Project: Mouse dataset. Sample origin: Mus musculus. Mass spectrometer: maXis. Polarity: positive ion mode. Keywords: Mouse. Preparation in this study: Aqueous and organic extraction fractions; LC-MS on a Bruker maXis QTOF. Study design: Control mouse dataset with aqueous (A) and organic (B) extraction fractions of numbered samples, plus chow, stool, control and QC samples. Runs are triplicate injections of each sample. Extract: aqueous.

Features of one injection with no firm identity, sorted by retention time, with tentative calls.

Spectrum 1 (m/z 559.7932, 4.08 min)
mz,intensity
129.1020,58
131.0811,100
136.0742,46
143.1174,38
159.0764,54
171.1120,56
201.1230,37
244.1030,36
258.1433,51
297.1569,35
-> No annotation.

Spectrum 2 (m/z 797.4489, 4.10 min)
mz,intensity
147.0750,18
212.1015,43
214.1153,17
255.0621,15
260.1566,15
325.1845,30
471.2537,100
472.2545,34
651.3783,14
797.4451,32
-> Ion formula probably C35H61N10O11+.
Annotated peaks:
147.0750 C5H11N2O3+
212.1015 C9H14N3O3+
255.0621 C11H7N6O2+
797.4451 C35H61N10O11+ (precursor)

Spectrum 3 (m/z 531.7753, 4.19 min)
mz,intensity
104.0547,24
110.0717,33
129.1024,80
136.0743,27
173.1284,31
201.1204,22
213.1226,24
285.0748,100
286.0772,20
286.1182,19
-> No annotation.

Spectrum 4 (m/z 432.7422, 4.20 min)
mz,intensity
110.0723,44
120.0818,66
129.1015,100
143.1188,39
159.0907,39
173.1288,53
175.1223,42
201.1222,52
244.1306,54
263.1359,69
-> By mass alone: 159.0907 C10H11N2+.

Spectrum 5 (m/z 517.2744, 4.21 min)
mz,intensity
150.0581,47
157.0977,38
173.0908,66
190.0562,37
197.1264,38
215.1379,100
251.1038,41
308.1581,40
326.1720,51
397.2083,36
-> By mass alone: 173.0908 C7H13N2O3+.

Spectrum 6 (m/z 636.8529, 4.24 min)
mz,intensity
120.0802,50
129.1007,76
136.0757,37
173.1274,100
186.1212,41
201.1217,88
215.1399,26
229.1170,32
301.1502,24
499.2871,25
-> By mass alone: 136.0757 C8H10NO+.

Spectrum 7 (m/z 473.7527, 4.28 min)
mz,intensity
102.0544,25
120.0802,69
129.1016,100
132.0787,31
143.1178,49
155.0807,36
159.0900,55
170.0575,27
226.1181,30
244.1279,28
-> By mass alone: 143.1178 C7H15N2O+, 102.0544 C4H8NO2+.

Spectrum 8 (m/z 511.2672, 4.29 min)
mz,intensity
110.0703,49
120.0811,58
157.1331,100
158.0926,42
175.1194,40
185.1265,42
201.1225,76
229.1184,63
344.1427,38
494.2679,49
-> By mass alone: 110.0703 C5H8N3+.

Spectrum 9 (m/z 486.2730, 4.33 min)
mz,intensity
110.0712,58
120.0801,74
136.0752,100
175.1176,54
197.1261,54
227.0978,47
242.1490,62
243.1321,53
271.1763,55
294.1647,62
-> Unassigned.

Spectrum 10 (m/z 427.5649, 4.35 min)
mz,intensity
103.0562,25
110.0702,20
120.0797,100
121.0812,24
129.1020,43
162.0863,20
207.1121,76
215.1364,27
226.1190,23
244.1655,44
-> By mass alone: 110.0702 C5H8N3+.

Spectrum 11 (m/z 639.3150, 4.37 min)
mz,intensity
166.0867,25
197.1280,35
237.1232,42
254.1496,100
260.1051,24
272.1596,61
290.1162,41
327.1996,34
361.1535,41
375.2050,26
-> Likely formula C29H46N6O8S ([M+H]+, ion C29H47N6O8S+). Class: Carboxylic acids and derivatives.
Annotated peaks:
166.0867 C9H12NO2+
197.1280 C10H17N2O2+
237.1232 C12H17N2O3+
254.1496 C12H20N3O3+
272.1596 C12H22N3O4+
361.1535 C14H25N4O5S+
375.2050 C16H31N4O4S+

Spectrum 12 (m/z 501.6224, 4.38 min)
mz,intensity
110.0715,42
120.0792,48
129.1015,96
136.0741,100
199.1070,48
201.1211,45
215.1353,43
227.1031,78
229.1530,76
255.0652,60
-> No confident match or formula.

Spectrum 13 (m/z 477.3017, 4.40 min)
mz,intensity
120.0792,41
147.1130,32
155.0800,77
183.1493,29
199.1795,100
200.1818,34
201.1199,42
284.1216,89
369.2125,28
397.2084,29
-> Unassigned.

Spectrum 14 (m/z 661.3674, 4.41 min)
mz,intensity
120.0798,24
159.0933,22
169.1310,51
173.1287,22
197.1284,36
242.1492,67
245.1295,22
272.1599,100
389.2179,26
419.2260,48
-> Unknown.

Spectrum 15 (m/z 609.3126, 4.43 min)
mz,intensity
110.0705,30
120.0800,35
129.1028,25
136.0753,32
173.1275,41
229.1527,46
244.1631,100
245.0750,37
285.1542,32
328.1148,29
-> Unassigned.

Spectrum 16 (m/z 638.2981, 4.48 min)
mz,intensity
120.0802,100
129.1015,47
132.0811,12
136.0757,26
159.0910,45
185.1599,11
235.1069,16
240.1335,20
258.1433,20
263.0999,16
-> By mass alone: 159.0910 C10H11N2+, 136.0757 C8H10NO+, 132.0811 C9H10N+.

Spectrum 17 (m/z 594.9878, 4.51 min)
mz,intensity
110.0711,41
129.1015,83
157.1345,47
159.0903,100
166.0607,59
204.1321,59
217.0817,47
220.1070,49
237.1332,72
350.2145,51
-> By mass alone: 159.0903 C10H11N2+.

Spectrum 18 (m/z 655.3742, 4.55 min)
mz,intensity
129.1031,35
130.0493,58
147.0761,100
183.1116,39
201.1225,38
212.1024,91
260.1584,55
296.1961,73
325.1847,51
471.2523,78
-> By mass alone: 130.0493 C5H8NO3+.

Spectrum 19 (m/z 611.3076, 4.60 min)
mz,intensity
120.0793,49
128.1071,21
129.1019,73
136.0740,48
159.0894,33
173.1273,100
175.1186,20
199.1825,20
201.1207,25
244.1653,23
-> By mass alone: 128.1071 C7H14NO+.

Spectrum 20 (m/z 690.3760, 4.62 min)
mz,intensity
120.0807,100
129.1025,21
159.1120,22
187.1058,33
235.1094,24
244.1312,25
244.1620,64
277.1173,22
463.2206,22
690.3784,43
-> Unassigned.

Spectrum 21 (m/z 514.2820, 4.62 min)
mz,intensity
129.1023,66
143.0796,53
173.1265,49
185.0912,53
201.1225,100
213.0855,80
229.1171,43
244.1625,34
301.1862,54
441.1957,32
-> Not annotated.

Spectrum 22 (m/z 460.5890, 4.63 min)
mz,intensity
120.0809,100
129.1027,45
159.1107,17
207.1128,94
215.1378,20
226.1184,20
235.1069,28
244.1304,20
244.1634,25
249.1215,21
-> Unknown.

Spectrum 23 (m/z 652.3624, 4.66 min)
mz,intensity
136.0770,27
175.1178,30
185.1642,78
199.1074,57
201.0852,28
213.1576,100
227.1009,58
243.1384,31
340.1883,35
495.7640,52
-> Not annotated.

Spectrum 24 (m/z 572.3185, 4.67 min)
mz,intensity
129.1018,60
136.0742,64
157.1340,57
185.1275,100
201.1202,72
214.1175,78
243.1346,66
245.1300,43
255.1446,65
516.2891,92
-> By mass alone: 157.1340 C8H17N2O+.

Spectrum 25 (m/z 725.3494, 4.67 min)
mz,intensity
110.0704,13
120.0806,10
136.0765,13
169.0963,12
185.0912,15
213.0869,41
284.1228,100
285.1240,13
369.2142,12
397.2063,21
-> By mass alone: 110.0704 C5H8N3+.

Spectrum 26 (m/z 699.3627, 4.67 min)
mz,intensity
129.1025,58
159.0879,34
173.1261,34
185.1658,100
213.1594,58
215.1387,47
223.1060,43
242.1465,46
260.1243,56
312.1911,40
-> Unassigned.

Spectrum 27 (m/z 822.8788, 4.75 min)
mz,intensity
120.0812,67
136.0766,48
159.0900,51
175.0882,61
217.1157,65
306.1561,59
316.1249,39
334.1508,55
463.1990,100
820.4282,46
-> No confident match or formula.

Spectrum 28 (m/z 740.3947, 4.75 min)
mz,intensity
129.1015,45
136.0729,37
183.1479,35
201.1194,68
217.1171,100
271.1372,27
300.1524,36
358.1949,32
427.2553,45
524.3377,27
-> No confident match or formula.

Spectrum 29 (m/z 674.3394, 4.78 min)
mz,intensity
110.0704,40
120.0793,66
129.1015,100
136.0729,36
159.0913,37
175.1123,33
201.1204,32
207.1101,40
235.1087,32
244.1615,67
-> By mass alone: 110.0704 C5H8N3+.

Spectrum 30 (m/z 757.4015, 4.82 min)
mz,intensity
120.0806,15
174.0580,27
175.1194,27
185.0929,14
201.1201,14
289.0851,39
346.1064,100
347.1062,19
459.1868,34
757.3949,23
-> No confident match or formula.

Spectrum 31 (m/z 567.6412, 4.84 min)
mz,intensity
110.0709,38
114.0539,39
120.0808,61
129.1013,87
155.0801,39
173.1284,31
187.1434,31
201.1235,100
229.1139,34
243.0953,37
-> By mass alone: 114.0539 C5H8NO2+.

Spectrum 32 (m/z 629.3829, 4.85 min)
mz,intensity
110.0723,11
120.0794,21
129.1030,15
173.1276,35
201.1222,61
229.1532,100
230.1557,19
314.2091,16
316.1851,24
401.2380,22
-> Ion formula probably C29H53N6O9+. This scan alone may not settle the call.
Annotated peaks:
173.1276 C8H17N2O2+
201.1222 C9H17N2O3+
229.1532 C11H21N2O3+
314.2091 C20H28NO2+
316.1851 C14H26N3O5+
401.2380 C18H33N4O6+

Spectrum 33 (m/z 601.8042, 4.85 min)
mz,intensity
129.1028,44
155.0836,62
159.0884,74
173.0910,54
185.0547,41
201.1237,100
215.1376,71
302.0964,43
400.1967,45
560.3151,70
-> By mass alone: 173.0910 C7H13N2O3+.

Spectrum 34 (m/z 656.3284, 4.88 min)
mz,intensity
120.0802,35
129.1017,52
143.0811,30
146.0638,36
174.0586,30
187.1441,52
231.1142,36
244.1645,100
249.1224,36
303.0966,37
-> Unknown.
